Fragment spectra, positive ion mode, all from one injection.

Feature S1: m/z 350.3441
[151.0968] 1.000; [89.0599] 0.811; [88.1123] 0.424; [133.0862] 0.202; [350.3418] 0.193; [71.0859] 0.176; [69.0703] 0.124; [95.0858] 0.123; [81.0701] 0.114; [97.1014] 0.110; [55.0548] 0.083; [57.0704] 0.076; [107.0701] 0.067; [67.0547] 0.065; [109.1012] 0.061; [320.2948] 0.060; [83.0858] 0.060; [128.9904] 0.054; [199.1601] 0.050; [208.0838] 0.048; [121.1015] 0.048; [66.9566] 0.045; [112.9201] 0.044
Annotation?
Best ion formula, uncertain: C23H44NO+. Some main peaks are unassigned, so the spectrum may be mixed. tR 418 s.

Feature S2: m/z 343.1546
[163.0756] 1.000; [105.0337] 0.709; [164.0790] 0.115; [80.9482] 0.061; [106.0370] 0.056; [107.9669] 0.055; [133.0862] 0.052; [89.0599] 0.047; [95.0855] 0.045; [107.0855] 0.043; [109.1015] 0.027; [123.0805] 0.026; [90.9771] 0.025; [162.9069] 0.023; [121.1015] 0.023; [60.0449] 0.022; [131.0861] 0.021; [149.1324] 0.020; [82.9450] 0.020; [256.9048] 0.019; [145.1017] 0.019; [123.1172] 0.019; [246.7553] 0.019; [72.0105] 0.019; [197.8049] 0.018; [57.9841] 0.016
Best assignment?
[M+H]+ of C20H22O5; best candidate, uncertain: Di(propylene glycol) dibenzoate, CC(COCC(C)OC(=O)c1ccccc1)OC(=O)c1ccccc1. tR 419 s.
Ranked candidates for C20H22O5 [M+H]+: Di(propylene glycol) dibenzoate, CC(COCC(C)OC(=O)c1ccccc1)OC(=O)c1ccccc1: 59%; 2-(2-benzoyloxypropoxy)propyl benzoate, CC(COC(=O)c1ccccc1)OCC(C)OC(=O)c1ccccc1: 11%; 3-(3-benzoyloxypropoxy)propyl benzoate, O=C(OCCCOCCCOC(=O)c1ccccc1)c1ccccc1: 10%; 2-(1-benzoyloxypropan-2-yloxy)propyl benzoate, CC(COC(=O)c1ccccc1)OC(C)COC(=O)c1ccccc1: 9%; not listed: 11%
Peaks: 95.0855: C7H11+; 105.0337: C7H5O+; 107.0855: C8H11+; 163.0756: C10H11O2+

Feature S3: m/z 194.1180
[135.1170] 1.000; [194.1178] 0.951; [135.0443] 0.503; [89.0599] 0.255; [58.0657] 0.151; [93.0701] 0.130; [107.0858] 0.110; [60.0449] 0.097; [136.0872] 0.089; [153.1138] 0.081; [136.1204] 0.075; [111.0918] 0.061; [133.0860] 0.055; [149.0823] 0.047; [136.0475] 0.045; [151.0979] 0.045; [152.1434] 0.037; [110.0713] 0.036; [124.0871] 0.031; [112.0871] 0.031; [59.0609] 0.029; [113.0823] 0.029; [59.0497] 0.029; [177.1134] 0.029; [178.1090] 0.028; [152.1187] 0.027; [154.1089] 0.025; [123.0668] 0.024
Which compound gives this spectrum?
Best ion formula, uncertain: C11H16NO2+. This scan alone may not settle the call. tR 420 s.
Ranked candidates: (3-carboxyphenyl)methyl-trimethylazanium, C[N+](C)(C)Cc1cccc(C(=O)O)c1 as [M]+: 24%; (4-carboxyphenyl)methyl-trimethylazanium, C[N+](C)(C)Cc1ccc(C(=O)O)cc1 as [M]+: 13%; 1,3-Benzodioxolylbutanamine, CCC(N)Cc1ccc2c(c1)OCO2 as [M+H]+: 5%; not listed: 58%
Peaks: 58.0657: C3H8N+; 60.0449: C2H6NO+; 93.0701: C7H9+; 107.0858: C8H11+ (C3H5NO2 lost); 135.0443: C8H7O2+ (C3H9N lost); 135.1170: C10H15+ (CHNO2 lost); 194.1178: C11H16NO2+ precursor

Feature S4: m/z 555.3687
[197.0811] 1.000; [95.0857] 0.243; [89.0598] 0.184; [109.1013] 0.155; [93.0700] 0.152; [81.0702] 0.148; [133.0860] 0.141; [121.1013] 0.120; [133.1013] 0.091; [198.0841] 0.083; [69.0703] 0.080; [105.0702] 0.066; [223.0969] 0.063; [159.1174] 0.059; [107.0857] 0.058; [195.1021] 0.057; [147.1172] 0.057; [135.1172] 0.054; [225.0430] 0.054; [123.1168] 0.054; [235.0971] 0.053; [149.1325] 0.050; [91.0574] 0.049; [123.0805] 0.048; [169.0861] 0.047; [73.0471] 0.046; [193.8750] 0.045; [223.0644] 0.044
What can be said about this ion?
Ion formula C34H51O6+; adduct and structure open. This scan alone may not settle the call. tR 421 s.
Peaks: 69.0703: C5H9+; 81.0702: C6H9+; 93.0700: C7H9+; 95.0857: C7H11+; 105.0702: C8H9+; 107.0857: C8H11+; 109.1013: C8H13+; 123.0805: C8H11O+; 123.1168: C9H15+; 133.1013: C10H13+; 135.1172: C10H15+; 147.1172: C11H15+; 149.1325: C11H17+; 159.1174: C12H15+; 169.0861: C9H13O3+; 195.1021: C11H15O3+; 197.0811: C10H13O4+; 223.0969: C12H15O4+; 235.0971: C13H15O4+

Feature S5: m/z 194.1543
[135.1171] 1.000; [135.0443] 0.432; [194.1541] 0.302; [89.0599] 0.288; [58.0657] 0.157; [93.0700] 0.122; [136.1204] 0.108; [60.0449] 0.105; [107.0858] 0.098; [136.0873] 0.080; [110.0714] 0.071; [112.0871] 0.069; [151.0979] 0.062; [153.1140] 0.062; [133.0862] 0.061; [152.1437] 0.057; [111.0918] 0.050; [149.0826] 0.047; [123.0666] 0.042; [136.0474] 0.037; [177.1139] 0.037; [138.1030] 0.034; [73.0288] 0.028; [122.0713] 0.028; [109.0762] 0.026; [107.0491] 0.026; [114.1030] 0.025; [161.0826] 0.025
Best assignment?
Ion C12H20NO+, likely [M+H]+ of C12H19NO; structure open. This scan alone may not settle the call. tR 422 s.
Peaks: 58.0657: C3H8N+; 60.0449: C2H6NO+; 93.0700: C7H9+; 107.0858: C8H11+ (C4H9NO lost); 135.1171: C10H15+ (C2H5NO lost); 152.1437: C10H18N+ (C2H2O lost); 194.1541: C12H20NO+ precursor

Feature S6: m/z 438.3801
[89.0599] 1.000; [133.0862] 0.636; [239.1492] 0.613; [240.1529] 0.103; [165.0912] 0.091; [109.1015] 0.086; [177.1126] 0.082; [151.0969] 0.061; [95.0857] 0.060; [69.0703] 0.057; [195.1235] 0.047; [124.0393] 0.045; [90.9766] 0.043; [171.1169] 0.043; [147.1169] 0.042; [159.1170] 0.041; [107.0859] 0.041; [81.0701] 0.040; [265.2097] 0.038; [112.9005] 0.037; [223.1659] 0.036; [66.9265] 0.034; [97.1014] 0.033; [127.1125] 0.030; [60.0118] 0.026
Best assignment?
Ion C23H52NO6+, likely [M+NH4]+ of C23H48O6; structure open. Likely class: Organooxygen compounds. tR 423 s.
Ranked candidates for C23H48O6 [M+NH4]+: 2-[2-[2-[2-(2-tridecoxyethoxy)ethoxy]ethoxy]ethoxy]ethanol, CCCCCCCCCCCCCOCCOCCOCCOCCOCCO: 13%; CCCCCCCCCCCC(C)OCCOCCOCCOCCOCCO (in silico): 8%; CCCCCCCC(CCCCC)OCCOCCOCCOCCOCCO: 3%; not listed: 76%
Peaks: 69.0703: C5H9+; 95.0857: C7H11+; 107.0859: C8H11+; 109.1015: C8H13+; 147.1169: C11H15+; 151.0969: C6H15O4+; 159.1170: C12H15+; 165.0912: C10H13O2+; 171.1169: C13H15+; 195.1235: C8H19O5+; 239.1492: C10H23O6+

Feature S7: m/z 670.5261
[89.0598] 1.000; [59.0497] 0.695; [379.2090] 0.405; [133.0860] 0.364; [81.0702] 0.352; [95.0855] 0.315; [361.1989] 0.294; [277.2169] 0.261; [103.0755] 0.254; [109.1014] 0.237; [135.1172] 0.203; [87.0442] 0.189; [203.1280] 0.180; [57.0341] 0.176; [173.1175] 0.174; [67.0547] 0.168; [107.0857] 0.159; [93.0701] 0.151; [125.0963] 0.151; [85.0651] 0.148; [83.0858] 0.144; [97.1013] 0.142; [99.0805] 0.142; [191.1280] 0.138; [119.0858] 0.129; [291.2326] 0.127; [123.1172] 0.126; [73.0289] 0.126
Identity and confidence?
Small ions: 173.1175 C9H17O3+, 135.1172 C10H15+, 133.0860 C6H13O3+, 125.0963 C8H13O+, 123.1172 C9H15+, 119.0858 C9H11+, 109.1014 C8H13+, 107.0857 C8H11+, 103.0755 C5H11O2+, 99.0805 C6H11O+, 97.1013 C7H13+, 95.0855 C7H11+, 93.0701 C7H9+, 89.0598 C4H9O2+, 87.0442 C4H7O2+, 85.0651 C5H9O+, 83.0858 C6H11+, 81.0702 C6H9+, 73.0289 C3H5O2+, 67.0547 C5H7+, 59.0497 C3H7O+, 57.0341 C3H5O+. Often a marker: 133.0860 (polyethylene glycol unit), 89.0598 (polyethylene glycol unit); isomers are possible. No confident formula. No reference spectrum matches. tR 423 s.

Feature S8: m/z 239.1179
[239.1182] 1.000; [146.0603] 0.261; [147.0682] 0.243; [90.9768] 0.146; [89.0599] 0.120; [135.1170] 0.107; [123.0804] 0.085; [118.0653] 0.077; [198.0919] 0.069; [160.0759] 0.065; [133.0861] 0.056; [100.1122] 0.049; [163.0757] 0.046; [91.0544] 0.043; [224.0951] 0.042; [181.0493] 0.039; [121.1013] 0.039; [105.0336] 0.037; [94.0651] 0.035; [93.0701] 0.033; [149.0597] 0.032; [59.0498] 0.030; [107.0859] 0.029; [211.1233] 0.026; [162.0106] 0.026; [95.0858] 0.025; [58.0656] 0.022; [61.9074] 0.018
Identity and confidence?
Ion C15H15N2O+, likely [M+H]+ of C15H14N2O; structure open. This scan alone may not settle the call. tR 424 s.
Peaks: 58.0656: C3H8N+; 59.0498: C3H7O+; 91.0544: C7H7+; 93.0701: C7H9+; 94.0651: C6H8N+; 95.0858: C7H11+; 105.0336: C7H5O+; 107.0859: C8H11+; 118.0653: C8H8N+; 123.0804: C8H11O+; 146.0603: C9H8NO+ (C6H7N lost); 147.0682: C9H9NO+•; 160.0759: C10H10NO+ (C5H5N lost); 198.0919: C13H12NO+ (C2H3N lost); 211.1233: C14H15N2+ (CO lost); 224.0951: C14H12N2O+•; 239.1182: C15H15N2O+ precursor

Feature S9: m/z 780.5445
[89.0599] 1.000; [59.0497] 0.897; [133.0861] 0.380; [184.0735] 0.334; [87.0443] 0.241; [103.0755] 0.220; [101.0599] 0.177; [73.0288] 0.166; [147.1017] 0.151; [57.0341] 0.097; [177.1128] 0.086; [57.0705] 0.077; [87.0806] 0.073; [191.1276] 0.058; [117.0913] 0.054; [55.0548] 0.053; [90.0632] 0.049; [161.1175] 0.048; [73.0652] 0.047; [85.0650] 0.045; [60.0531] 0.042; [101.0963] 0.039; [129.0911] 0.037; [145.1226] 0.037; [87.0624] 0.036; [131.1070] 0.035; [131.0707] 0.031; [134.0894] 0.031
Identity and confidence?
Small ions: 147.1017 C7H15O3+, 133.0861 C6H13O3+, 117.0913 C6H13O2+, 103.0755 C5H11O2+, 101.0599 C5H9O2+, 89.0599 C4H9O2+, 87.0806 C5H11O+, 87.0443 C4H7O2+, 73.0288 C3H5O2+, 59.0497 C3H7O+, 55.0548 C4H7+. Often a marker: 133.0861 (polyethylene glycol unit), 89.0599 (polyethylene glycol unit); isomers are possible. No confident formula. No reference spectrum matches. tR 425 s.

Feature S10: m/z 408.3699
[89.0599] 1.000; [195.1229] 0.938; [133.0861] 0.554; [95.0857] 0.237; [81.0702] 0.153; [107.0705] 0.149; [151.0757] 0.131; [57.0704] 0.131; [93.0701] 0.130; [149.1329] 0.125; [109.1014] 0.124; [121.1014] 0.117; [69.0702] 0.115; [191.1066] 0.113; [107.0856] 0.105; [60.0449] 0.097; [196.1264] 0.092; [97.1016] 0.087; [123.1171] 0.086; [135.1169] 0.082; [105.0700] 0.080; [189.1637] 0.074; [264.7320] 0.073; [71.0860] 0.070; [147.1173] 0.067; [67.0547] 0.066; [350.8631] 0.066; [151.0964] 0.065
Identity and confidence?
Ion C22H50NO5+, likely [M+NH4]+ of C22H46O5; structure open. Likely class: Organooxygen compounds. tR 425 s.
Ranked candidates for C22H46O5 [M+NH4]+: 2-[2-[2-(2-tetradecoxyethoxy)ethoxy]ethoxy]ethanol, CCCCCCCCCCCCCCOCCOCCOCCOCCO: 14%; CCCCCCCCCCCCC(C)OCCOCCOCCOCCO (in silico): 3%; not listed: 83%
Peaks: 57.0704: C4H9+; 67.0547: C5H7+; 69.0702: C5H9+; 71.0860: C5H11+; 81.0702: C6H9+; 93.0701: C7H9+; 95.0857: C7H11+; 97.1016: C7H13+; 105.0700: C8H9+; 107.0705: C4H11O3+; 107.0856: C8H11+; 109.1014: C8H13+; 123.1171: C9H15+; 135.1169: C10H15+; 147.1173: C11H15+; 149.1329: C11H17+; 151.0964: C6H15O4+; 189.1637: C14H21+; 195.1229: C8H19O5+

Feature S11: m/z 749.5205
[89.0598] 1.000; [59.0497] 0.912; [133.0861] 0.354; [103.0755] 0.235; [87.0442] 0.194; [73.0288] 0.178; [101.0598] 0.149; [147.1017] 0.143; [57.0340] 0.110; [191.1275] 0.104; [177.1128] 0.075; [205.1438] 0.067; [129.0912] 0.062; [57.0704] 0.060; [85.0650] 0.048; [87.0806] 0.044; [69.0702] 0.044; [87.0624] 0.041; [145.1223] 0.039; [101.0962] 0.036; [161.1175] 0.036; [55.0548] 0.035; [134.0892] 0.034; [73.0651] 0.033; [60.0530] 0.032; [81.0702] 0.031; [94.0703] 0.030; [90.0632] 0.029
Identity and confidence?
Formula candidates: C43H73O10+ (97% of fragment height). Top candidate: [M+H]+ of C43H72O10. Assuming C43H73O10+: peaks explained: 205.1438 C10H21O4+, 191.1275 C9H19O4+, 147.1017 C7H15O3+, 129.0912 C7H13O2+, 103.0755 C5H11O2+, 101.0598 C5H9O2+, 87.0806 C5H11O+, 87.0442 C4H7O2+, 85.0650 C5H9O+, 73.0288 C3H5O2+, 69.0702 C5H9+, 59.0497 C3H7O+, 57.0704 C4H9+, 57.0340 C3H5O+. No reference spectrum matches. tR 426 s.

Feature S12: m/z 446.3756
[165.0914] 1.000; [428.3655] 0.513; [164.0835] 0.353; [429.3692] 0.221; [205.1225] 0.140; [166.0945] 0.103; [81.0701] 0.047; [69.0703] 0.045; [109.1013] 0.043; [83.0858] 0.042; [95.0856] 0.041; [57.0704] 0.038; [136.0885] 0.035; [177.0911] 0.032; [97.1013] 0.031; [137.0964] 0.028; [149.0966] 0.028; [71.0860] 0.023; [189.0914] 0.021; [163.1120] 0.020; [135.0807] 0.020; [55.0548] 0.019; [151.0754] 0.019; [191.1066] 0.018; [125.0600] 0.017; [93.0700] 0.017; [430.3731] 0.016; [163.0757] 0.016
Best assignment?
Neutral losses: H2O to 428.3655. Small ions: 165.0914 C10H13O2+. Formula candidates: C25H53NO3P+ (87% of fragment height). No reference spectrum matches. tR 427 s.

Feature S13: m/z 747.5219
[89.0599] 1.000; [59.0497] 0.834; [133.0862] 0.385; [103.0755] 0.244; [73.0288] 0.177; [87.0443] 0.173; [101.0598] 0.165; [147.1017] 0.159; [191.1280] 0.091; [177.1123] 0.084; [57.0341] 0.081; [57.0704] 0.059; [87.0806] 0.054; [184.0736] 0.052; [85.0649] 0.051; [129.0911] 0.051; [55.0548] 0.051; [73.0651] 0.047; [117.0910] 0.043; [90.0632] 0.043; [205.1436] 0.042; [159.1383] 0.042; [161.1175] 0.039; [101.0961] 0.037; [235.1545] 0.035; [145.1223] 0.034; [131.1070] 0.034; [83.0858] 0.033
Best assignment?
Small ions: 147.1017 C7H15O3+, 133.0862 C6H13O3+, 129.0911 C7H13O2+, 103.0755 C5H11O2+, 101.0598 C5H9O2+, 89.0599 C4H9O2+, 87.0806 C5H11O+, 87.0443 C4H7O2+, 85.0649 C5H9O+, 73.0288 C3H5O2+, 59.0497 C3H7O+, 57.0704 C4H9+, 57.0341 C3H5O+, 55.0548 C4H7+. Often a marker: 133.0862 (polyethylene glycol unit), 89.0599 (polyethylene glycol unit); isomers are possible. No confident formula. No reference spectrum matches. tR 428 s.

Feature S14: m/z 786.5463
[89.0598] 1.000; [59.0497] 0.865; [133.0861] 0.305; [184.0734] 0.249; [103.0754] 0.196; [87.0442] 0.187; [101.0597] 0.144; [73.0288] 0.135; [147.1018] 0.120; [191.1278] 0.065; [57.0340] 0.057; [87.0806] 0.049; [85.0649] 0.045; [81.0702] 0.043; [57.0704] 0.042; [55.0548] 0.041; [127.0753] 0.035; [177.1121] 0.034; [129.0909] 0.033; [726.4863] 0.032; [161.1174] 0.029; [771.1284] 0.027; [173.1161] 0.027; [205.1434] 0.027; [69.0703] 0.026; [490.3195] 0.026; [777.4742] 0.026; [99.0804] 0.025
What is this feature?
Small ions: 147.1018 C7H15O3+, 133.0861 C6H13O3+, 103.0754 C5H11O2+, 101.0597 C5H9O2+, 89.0598 C4H9O2+, 87.0442 C4H7O2+, 73.0288 C3H5O2+, 59.0497 C3H7O+, 57.0340 C3H5O+. Often a marker: 133.0861 (polyethylene glycol unit), 89.0598 (polyethylene glycol unit); isomers are possible. No confident formula. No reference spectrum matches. tR 428 s.

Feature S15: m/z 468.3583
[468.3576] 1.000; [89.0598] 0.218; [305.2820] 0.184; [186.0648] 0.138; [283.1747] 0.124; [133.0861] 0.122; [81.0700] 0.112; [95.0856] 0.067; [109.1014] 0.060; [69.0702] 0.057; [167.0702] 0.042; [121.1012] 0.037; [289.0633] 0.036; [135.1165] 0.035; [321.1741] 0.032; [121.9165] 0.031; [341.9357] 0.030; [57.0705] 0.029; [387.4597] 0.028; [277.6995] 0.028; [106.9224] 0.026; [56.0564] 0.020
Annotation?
Small ions: 135.1165 C10H15+, 133.0861 C6H13O3+, 109.1014 C8H13+, 95.0856 C7H11+, 89.0598 C4H9O2+, 81.0700 C6H9+, 69.0702 C5H9+. Often a marker: 133.0861 (polyethylene glycol unit), 89.0598 (polyethylene glycol unit); isomers are possible. No confident formula. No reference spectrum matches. tR 430 s.

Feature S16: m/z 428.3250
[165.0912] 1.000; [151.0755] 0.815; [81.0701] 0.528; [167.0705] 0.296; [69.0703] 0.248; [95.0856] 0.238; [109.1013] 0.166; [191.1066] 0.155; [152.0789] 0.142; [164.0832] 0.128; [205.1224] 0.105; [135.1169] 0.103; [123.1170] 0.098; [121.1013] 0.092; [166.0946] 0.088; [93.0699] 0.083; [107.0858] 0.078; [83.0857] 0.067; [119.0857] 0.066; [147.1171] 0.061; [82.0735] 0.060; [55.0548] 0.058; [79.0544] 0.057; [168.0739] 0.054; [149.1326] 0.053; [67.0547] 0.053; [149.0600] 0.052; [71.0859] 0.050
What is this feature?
Ion formula C28H43O3+; adduct and structure open. Likely class: Prenol lipids. The selected precursor is its M+1 isotope peak. tR 430 s.

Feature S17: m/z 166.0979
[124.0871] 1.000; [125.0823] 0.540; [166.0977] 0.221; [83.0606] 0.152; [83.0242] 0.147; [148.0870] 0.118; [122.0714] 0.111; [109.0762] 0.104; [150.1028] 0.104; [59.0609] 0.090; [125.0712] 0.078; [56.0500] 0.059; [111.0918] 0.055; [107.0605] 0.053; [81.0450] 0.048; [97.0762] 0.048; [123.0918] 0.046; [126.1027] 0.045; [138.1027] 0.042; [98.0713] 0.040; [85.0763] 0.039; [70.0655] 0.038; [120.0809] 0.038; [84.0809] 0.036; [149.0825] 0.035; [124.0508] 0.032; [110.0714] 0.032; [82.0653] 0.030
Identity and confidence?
Ion C8H12N3O+, likely [M+H]+ of C8H11N3O; structure open. tR 431 s.
Ranked candidates for C8H11N3O [M+H]+: N-(2,5-dimethylpyrimidin-4-yl)acetamide, CC(=O)Nc1nc(C)ncc1C (in silico): 9%; CC(=O)Nc1cnc(C)nc1C (in silico): 4%; CC(=O)Nc1nc(C)cnc1C (in silico): 4%; not listed: 83%
Peaks: 56.0500: C3H6N+; 59.0609: C2H7N2+; 81.0450: C4H5N2+ (C4H7NO lost); 83.0242: C3H3N2O+ (C5H9N lost); 83.0606: C4H7N2+ (C4H5NO lost); 97.0762: C5H9N2+ (C3H3NO lost); 107.0605: C6H7N2+ (C2H5NO lost); 109.0762: C6H9N2+ (C2H3NO lost); 111.0918: C6H11N2+ (C2HNO lost); 122.0714: C6H8N3+ (C2H4O lost); 123.0918: C7H11N2+ (HNCO lost); 124.0871: C6H10N3+ (C2H2O lost); 125.0712: C6H9N2O+ (C2H3N lost); 138.1027: C7H12N3+ (CO lost); 148.0870: C8H10N3+ (H2O lost); 166.0977: C8H12N3O+ precursor

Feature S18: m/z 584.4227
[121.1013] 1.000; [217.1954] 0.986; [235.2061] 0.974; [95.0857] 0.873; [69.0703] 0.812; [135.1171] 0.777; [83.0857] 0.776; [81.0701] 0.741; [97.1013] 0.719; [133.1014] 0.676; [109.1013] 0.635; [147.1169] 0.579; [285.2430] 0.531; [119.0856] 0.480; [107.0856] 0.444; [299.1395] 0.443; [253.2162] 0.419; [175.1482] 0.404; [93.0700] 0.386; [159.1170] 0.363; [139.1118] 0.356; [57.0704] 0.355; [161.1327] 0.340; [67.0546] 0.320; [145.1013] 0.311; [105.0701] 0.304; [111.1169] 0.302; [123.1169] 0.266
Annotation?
Small ions: 161.1327 C12H17+, 159.1170 C12H15+, 147.1169 C11H15+, 145.1013 C11H13+, 139.1118 C9H15O+, 135.1171 C10H15+, 133.1014 C10H13+, 123.1169 C9H15+, 119.0856 C9H11+, 111.1169 C8H15+, 109.1013 C8H13+, 107.0856 C8H11+, 105.0701 C8H9+, 97.1013 C7H13+, 95.0857 C7H11+, 93.0700 C7H9+, 83.0857 C6H11+, 81.0701 C6H9+, 69.0703 C5H9+, 67.0546 C5H7+, 57.0704 C4H9+. No confident formula. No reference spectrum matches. tR 432 s.

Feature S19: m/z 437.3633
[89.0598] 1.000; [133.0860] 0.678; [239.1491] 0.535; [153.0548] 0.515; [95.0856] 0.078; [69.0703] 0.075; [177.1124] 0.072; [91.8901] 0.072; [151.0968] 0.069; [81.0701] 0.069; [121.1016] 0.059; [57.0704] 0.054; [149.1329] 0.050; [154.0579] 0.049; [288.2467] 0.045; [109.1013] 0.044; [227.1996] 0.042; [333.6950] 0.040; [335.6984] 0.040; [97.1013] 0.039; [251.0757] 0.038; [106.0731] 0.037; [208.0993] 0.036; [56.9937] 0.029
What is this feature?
Best ion formula, uncertain: C27H49O4+. This spectrum alone may not be enough to confirm it. tR 432 s.
Peaks: 57.0704: C4H9+; 69.0703: C5H9+; 81.0701: C6H9+; 95.0856: C7H11+; 109.1013: C8H13+; 149.1329: C11H17+; 151.0968: C6H15O4+; 153.0548: C8H9O3+

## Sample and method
Source: Mus musculus
Acquired on: Q Exactive
Method: C18 positive mode DDA Q Exactive
Material: feces
Data set: Maternal Infant Mouse Antibiotics
